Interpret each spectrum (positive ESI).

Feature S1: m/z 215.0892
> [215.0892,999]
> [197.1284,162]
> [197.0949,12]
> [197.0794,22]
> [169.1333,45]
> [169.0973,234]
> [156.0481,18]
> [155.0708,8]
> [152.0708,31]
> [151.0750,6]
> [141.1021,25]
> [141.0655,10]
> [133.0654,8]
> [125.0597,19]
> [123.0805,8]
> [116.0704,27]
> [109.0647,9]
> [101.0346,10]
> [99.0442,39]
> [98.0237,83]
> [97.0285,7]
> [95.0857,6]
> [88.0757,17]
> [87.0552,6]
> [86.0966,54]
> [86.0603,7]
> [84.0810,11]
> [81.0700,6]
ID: No annotation. RT 1.6 min.

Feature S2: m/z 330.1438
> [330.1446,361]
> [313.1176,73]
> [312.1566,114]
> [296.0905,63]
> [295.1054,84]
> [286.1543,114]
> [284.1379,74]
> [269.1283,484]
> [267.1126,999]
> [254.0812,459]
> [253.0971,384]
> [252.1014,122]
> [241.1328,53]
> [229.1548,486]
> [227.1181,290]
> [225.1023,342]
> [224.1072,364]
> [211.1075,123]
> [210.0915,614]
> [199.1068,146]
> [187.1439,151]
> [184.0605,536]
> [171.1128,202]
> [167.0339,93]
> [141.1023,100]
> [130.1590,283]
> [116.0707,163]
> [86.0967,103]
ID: Precursor loses CO2 to 286.1543. Fragments with one fitting formula: 116.0707 C5H10NO2+, 86.0967 C5H12N+. Ranked ion formulas (unconfirmed): C17H20N3O4+ (87% of fragment height). Top candidate: [M+H]+ of C17H19N3O4. RT 1.5 min.

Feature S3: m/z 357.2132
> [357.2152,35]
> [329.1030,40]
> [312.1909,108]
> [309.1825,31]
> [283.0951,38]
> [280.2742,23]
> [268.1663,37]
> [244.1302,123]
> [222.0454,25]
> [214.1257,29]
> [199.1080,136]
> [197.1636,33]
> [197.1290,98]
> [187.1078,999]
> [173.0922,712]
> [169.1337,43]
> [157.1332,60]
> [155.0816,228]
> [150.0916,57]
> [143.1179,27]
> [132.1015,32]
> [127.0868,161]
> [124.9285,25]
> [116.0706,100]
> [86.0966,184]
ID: Precursor loses CH3NO to 312.1909. Main product ions: 187.1078 C8H15N2O3+, 173.0922 C7H13N2O3+, 155.0816 C7H11N2O2+, 86.0966 C5H12N+. C16H29N4O5+; most likely C16H28N4O5 as [M+H]+. No structure assigned. (p = 0.72). RT 1.3 min.

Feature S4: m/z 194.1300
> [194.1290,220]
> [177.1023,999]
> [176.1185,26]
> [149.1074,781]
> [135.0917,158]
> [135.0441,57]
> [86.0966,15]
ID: Precursor loses CH3NO to 149.1074. Peaks explained: 177.1023 C10H13N2O+, 149.1074 C9H13N2+, 135.0917 C8H11N2+. C10H16N3O+; most likely C10H15N3O as [M+H]+. No structure assigned. (p = 0.89). RT 1.5 min.

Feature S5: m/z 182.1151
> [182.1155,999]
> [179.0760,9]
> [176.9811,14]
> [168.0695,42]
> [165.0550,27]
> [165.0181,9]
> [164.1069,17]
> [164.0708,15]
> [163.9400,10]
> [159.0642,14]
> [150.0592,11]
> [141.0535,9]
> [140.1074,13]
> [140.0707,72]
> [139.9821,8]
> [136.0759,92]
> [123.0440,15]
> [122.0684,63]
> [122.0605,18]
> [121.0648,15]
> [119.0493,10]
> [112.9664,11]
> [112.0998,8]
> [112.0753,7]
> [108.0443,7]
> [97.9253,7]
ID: Fragments with one fitting formula: 140.1074 C8H14NO+, 136.0759 C8H10NO+, 122.0605 C7H8NO+. RT 1.2 min.

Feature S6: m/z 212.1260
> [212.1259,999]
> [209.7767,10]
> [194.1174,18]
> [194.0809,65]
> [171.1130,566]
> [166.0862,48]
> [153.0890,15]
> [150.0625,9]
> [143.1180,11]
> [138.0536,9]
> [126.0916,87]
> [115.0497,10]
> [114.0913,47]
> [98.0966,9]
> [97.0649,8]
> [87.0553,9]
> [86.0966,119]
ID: Fragments with one fitting formula: 86.0966 C5H12N+. RT 1.1 min.

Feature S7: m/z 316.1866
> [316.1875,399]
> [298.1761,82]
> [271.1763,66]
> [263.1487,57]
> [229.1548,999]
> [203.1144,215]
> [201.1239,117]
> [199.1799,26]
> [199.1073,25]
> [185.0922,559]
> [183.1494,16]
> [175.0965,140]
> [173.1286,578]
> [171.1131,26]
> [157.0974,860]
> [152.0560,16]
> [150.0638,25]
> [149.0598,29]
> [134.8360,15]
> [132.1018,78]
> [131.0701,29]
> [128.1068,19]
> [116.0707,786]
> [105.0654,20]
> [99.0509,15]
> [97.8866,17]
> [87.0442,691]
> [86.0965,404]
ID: C14H26N3O5+; most likely C14H25N3O5 as [M+H]+. No structure assigned. (p = 0.95). RT 1.3 min.
Ranked candidates for C14H25N3O5 [M+H]+: Ser-Pro-Ile, CCC(C)C(NC(=O)C1CCCN1C(=O)C(N)CO)C(=O)O (0.30); Ser-Pro-Leu, CC(C)CC(NC(=O)C1CCCN1C(=O)C(N)CO)C(=O)O (0.21); not listed (0.49)

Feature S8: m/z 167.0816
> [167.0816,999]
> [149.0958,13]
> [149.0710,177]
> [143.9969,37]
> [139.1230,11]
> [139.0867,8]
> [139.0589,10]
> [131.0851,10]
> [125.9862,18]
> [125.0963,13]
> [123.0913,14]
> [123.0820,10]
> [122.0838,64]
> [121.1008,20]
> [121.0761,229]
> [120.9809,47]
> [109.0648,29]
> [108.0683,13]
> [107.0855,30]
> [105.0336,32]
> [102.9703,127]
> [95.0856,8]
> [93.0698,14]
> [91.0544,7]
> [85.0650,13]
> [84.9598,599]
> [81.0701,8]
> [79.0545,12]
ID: Precursor loses H2O to 149.0710, CH2O2 to 121.0761. C8H11N2O2+; most likely C8H10N2O2 as [M+H]+. No structure assigned. RT 1.5 min.

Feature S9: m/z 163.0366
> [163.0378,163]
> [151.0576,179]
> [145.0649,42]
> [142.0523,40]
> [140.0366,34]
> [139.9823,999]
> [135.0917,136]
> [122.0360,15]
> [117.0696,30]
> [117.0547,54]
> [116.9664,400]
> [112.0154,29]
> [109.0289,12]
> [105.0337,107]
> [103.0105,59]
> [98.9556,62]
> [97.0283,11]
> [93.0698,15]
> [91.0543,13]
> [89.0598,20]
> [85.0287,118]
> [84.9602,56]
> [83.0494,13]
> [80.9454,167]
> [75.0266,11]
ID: Fragments with one fitting formula: 85.0287 C4H5O2+. RT 1.1 min.

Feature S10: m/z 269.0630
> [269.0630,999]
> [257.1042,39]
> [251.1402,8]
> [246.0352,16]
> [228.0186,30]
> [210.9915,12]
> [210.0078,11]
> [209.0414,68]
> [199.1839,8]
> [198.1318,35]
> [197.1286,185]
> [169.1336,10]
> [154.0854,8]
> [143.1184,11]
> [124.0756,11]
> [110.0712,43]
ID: Precursor loses C2H4O2 to 209.0414. Fragments with one fitting formula: 110.0712 C5H8N3+. RT 1.5 min.

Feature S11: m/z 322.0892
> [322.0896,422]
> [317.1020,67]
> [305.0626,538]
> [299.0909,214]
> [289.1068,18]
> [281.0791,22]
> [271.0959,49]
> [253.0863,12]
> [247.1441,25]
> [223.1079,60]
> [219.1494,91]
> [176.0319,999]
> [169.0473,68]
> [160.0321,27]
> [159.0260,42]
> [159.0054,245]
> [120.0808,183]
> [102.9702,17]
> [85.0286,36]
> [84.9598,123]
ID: Precursor loses NH3 to 305.0626, C6H10O4 to 176.0319. C13H17NNaO7+; most likely C13H17NO7 as [M+Na]+. No structure assigned. Another ion of the same compound would help confirm this. (p = 0.82). RT 1.5 min.

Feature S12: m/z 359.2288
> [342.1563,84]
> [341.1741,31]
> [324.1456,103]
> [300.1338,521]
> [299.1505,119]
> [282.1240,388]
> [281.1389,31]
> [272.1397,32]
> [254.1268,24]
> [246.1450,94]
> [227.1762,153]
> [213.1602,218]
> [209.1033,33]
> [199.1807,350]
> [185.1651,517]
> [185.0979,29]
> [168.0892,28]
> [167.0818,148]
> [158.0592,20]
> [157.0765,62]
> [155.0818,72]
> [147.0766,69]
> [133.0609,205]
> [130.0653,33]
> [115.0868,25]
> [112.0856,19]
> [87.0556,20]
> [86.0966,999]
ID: Ion formula probably C16H31N4O5+. (p = 0.60). RT 1.2 min.
Ranked candidates for C16H30N4O5 [M+H]+: Ile-Ile-Asn, CCC(C)C(N)C(=O)NC(C(=O)NC(CC(N)=O)C(=O)O)C(C)CC (0.06); Ile-Leu-Asn, CCC(C)C(N)C(=O)NC(CC(C)C)C(=O)NC(CC(N)=O)C(=O)O (0.06); not listed (0.88)

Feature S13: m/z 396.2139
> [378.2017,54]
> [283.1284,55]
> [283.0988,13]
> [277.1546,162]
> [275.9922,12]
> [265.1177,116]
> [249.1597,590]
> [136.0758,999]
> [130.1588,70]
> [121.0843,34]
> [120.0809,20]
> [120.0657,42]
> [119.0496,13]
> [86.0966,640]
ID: [M+H]+ of C19H29N3O6; a weak lead is Tyr-Leu-Thr, CC(C)CC(NC(=O)C(N)Cc1ccc(O)cc1)C(=O)NC(C(=O)O)C(C)O or something close to it. (p = 0.52). RT 1.4 min.

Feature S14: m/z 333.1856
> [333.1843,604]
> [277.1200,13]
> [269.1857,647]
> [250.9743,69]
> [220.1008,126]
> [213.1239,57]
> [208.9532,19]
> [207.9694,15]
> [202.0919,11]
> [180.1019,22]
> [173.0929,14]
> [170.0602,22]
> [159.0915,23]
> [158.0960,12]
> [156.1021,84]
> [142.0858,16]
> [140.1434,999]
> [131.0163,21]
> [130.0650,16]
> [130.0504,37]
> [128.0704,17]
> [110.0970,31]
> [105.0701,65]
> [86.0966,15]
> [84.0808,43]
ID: Fragments with one fitting formula: 156.1021 C8H14NO2+, 140.1434 C9H18N+, 105.0701 C8H9+. RT 1.3 min.

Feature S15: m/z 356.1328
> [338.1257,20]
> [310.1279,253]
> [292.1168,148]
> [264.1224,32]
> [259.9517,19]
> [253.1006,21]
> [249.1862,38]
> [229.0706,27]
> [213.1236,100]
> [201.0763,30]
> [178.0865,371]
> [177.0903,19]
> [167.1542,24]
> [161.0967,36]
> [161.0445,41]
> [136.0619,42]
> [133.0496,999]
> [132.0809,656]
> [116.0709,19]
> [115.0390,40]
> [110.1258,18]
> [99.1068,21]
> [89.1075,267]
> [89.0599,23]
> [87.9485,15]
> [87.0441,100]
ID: Precursor loses CH2O2 to 310.1279, CH2O2 + H2O to 292.1168. C16H22NO8+; most likely C16H21NO8 as [M+H]+. No structure assigned. (p = 0.82). RT 1.2 min.
Ranked candidates for C16H21NO8 [M+H]+: O=C(OCC(O)C(O)C(O)C(O)C(=O)O)C1Cc2ccccc2CN1 (in silico) (0.09); O=C(O)C1Cc2ccccc2CN1C(=O)C(O)C(O)C(O)C(O)CO (in silico) (0.09); not listed (0.82)

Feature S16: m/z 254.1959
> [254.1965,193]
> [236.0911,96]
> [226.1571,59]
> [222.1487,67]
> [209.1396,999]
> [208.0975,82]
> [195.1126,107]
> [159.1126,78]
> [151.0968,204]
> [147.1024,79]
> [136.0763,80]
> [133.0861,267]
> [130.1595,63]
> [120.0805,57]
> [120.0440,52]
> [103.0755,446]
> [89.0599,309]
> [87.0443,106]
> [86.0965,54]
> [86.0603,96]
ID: C11H28NO5+; most likely C11H24O5 as [M+NH4]+. No structure assigned. Likely class: Organooxygen compounds. (p = 0.74). RT 1.4 min.
Ranked candidates for C11H24O5 [M+NH4]+: 1-[2-[2-(2-ethoxyethoxy)ethoxy]ethoxy]-2-methoxyethane, CCOCCOCCOCCOCCOC (0.21); not listed (0.79)

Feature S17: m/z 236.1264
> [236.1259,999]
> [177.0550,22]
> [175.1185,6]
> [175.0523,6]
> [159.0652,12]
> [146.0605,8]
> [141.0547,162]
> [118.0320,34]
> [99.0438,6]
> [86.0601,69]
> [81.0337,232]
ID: Ion formula probably C11H19NNaO3+. Another ion of the same compound would help confirm this. (p = 0.71). RT 1.3 min.

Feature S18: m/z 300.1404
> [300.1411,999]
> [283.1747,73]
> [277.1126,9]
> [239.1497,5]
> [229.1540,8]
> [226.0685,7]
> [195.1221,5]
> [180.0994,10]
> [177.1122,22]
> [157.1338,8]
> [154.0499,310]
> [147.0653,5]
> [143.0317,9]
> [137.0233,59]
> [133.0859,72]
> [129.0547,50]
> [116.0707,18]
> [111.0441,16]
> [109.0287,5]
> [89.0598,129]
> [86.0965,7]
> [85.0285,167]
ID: C12H23NNaO6+; most likely C12H23NO6 as [M+Na]+. No structure assigned. Another ion of the same compound would help confirm this. (p = 0.79). RT 1.5 min.

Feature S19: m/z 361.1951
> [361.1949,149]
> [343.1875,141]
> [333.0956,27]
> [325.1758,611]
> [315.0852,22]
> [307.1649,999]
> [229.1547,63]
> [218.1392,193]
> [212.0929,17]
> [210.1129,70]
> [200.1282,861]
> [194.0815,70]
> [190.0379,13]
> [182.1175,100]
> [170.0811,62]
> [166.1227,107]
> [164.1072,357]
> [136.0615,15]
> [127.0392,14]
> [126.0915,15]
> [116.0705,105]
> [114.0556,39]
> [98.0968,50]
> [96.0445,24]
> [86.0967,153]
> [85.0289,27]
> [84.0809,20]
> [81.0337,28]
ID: Precursor loses 3 H2O to 307.1649. Peaks explained: 325.1758 C16H25N2O5+, 307.1649 C16H23N2O4+, 218.1392 C10H20NO4+, 200.1282 C10H18NO3+, 164.1072 C10H14NO+, 86.0967 C5H12N+. C16H29N2O7+; most likely C16H28N2O7 as [M+H]+. No structure assigned. Likely class: Carboxylic acids and derivatives. (p = 0.79). RT 1.4 min.

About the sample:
Species: Amycolatopsis
Instrument: Q-Exactive
Preparation in this study: Cell culture extracts analysed by LC-MS/MS on a Q-Exactive instrument.
Study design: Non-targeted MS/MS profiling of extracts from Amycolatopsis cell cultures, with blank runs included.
Method: Q-Exactive LC-MS/MS
Material: cell culture extract
Project: Amycolatopsis Extracts
